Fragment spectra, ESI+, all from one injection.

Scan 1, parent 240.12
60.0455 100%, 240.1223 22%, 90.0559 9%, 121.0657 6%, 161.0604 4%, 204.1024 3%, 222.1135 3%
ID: By mass alone: 90.0559 C3H8NO2+. RT = 6.7 min

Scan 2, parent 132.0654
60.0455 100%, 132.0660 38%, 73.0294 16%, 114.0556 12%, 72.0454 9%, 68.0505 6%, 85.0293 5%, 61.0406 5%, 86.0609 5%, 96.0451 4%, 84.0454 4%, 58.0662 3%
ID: By mass alone: 114.0556 C5H8NO2+, 85.0293 C4H5O2+, 73.0294 C3H5O2+, 72.0454 C3H6NO+, 68.0505 C4H6N+. RT = 6.8 min

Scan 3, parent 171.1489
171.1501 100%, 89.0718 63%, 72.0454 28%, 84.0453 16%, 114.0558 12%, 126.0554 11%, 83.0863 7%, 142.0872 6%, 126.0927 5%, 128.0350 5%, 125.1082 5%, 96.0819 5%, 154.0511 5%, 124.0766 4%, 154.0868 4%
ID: By mass alone: 125.1082 C7H13N2+, 96.0819 C6H10N+, 89.0718 C3H9N2O+, 84.0453 C4H6NO+, 83.0863 C6H11+, 72.0454 C3H6NO+. RT = 6.8 min

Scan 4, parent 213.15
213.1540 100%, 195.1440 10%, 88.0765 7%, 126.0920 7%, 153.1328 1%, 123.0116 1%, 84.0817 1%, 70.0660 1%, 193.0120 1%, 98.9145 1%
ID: No confident match or formula. RT = 6.8 min

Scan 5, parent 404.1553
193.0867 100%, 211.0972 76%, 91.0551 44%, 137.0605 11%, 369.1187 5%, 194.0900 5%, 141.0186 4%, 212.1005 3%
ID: By mass alone: 91.0551 C7H7+. RT = 6.9 min

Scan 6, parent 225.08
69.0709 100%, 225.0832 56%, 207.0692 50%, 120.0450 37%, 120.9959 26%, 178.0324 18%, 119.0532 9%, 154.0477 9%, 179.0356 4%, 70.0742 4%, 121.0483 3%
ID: By mass alone: 69.0709 C5H9+. RT = 6.9 min

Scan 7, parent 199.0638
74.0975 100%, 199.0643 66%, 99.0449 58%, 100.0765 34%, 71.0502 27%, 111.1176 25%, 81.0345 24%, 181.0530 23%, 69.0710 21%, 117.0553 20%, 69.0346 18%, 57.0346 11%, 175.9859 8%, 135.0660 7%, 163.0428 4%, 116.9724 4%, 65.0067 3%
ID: By mass alone: 81.0345 C5H5O+, 71.0502 C4H7O+. RT = 6.9 min

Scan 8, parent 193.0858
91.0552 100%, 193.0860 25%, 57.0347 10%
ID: By mass alone: 91.0552 C7H7+. RT = 6.9 min

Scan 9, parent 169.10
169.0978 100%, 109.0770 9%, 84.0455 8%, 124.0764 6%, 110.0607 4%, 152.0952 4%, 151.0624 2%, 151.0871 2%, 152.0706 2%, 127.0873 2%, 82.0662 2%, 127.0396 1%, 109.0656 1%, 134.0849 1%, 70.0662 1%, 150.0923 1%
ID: By mass alone: 109.0770 C6H9N2+, 84.0455 C4H6NO+, 82.0662 C5H8N+. RT = 6.9 min

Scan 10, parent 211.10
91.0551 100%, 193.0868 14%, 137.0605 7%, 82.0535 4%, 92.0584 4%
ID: By mass alone: 91.0551 C7H7+. RT = 6.9 min

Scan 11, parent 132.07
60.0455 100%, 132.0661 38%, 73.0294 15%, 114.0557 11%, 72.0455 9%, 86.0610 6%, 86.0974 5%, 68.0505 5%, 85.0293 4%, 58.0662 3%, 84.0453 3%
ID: Unknown. RT = 6.9 min

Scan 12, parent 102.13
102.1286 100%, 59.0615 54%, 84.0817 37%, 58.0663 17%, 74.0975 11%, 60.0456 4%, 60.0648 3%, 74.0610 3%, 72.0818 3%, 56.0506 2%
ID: By mass alone: 74.0975 C4H12N+. RT = 7.0 min

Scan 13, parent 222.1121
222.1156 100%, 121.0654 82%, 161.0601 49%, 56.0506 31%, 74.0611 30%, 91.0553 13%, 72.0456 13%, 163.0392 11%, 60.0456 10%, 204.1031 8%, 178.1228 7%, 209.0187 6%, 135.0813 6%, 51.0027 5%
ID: By mass alone: 135.0813 C9H11O+, 121.0654 C8H9O+, 91.0553 C7H7+, 74.0611 C3H8NO+. RT = 7.0 min

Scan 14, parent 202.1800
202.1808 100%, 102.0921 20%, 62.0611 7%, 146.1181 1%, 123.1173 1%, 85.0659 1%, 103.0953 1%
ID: By mass alone: 146.1181 C7H16NO2+, 102.0921 C5H12NO+. RT = 7.0 min

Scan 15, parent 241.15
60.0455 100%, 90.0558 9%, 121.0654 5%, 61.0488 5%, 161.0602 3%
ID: By mass alone: 90.0558 C3H8NO2+. RT = 7.0 min

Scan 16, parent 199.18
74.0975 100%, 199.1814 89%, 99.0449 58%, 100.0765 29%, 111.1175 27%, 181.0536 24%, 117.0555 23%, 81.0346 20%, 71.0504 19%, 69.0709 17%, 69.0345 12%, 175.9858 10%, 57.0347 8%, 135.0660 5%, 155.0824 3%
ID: By mass alone: 111.1175 C8H15+, 100.0765 C5H10NO+, 74.0975 C4H12N+, 69.0709 C5H9+, 69.0345 C4H5O+. RT = 7.0 min

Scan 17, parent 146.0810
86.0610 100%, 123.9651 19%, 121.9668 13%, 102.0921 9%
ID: By mass alone: 102.0921 C5H12NO+, 86.0610 C4H8NO+. RT = 7.0 min

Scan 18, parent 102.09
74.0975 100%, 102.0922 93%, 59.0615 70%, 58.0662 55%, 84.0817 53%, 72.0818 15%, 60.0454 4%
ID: Unknown. RT = 7.1 min

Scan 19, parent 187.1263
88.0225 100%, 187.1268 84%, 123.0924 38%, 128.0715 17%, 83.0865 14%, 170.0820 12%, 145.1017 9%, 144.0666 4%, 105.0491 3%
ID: By mass alone: 83.0865 C6H11+. RT = 7.1 min

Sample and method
Organism or sample type: Nocardioides_sp
Instrument: Q Exactive
Preparation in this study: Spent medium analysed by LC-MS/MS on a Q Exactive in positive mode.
Sample: material: spent medium; method: Q Exactive, positive mode, LC-MS/MS; treatment: bacterial isolate incubation in plant exudates; strain: URHA0020
Project: Avena isolates exudates uptake
